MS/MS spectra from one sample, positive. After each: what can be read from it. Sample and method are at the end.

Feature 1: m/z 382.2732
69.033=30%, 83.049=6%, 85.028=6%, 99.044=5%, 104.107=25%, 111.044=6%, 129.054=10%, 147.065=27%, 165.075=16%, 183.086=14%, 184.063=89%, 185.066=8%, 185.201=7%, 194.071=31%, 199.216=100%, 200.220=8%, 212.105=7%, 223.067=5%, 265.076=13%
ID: By mass alone: 104.107 C5H14NO+, 85.028 C4H5O2+. Possible markers: 104.107 (choline). RT 82 s.

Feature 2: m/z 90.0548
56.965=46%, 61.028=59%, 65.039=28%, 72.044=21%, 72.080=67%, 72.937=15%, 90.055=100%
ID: By mass alone: 72.044 C3H6NO+, 61.028 C2H5O2+. RT 81 s.

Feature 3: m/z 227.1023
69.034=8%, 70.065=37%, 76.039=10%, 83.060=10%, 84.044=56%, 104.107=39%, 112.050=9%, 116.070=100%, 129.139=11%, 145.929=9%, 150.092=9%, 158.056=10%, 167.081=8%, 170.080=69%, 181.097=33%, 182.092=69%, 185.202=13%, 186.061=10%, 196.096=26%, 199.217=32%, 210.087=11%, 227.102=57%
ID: By mass alone: 116.070 C5H10NO2+, 84.044 C4H6NO+, 83.060 C4H7N2+, 76.039 C2H6NO2+, 70.065 C4H8N+. Possible markers: 84.044 (glutamate or glutamine fragment), 70.065 (proline immonium). RT 79 s.

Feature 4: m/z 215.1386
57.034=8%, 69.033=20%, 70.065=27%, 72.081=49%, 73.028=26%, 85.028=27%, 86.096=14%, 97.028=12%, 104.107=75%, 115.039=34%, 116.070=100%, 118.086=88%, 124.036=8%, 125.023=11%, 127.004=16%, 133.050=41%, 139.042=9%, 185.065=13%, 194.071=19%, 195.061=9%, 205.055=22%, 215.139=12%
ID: By mass alone: 118.086 C5H12NO2+, 116.070 C5H10NO2+, 115.039 C5H7O3+, 104.107 C5H14NO+, 86.096 C5H12N+, 85.028 C4H5O2+, 73.028 C3H5O2+, 72.081 C4H10N+, 70.065 C4H8N+, 57.034 C3H5O+. Possible markers: 104.107 (choline), 70.065 (proline immonium). RT 79 s.

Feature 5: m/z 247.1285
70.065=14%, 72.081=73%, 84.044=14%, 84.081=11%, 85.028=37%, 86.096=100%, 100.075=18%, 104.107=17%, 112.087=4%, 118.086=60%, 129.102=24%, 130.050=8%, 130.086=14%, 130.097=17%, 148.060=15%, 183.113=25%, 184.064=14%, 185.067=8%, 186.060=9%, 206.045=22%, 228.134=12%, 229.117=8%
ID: By mass alone: 130.050 C5H8NO3+, 118.086 C5H12NO2+, 104.107 C5H14NO+, 86.096 C5H12N+, 85.028 C4H5O2+, 84.081 C5H10N+, 84.044 C4H6NO+, 72.081 C4H10N+, 70.065 C4H8N+. Possible markers: 104.107 (choline), 86.096 (leucine or isoleucine immonium). RT 82 s.

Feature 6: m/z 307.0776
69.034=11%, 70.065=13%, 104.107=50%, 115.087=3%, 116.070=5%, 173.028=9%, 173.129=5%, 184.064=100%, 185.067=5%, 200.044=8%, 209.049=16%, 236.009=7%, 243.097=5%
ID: By mass alone: 116.070 C5H10NO2+, 104.107 C5H14NO+, 70.065 C4H8N+. Possible markers: 104.107 (choline). RT 82 s.

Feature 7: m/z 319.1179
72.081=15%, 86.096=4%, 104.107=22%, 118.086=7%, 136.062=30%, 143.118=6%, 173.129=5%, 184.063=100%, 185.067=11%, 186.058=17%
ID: By mass alone: 118.086 C5H12NO2+, 104.107 C5H14NO+, 72.081 C4H10N+. Possible markers: 104.107 (choline). RT 81 s.

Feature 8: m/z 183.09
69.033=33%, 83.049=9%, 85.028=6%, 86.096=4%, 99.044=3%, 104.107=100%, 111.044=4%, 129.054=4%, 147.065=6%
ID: By mass alone: 104.107 C5H14NO+. Possible markers: 104.107 (choline). RT 82 s.

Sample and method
Organisms in the study include: Bacteria, Fungi
Acquired on: Q Exactive Plus
Material: surface swab extract (ethanol) of wetted wood coupon
Method: reverse phase LC-MS/MS, Q Exactive Plus
Extract: ethanol swab extract
Title: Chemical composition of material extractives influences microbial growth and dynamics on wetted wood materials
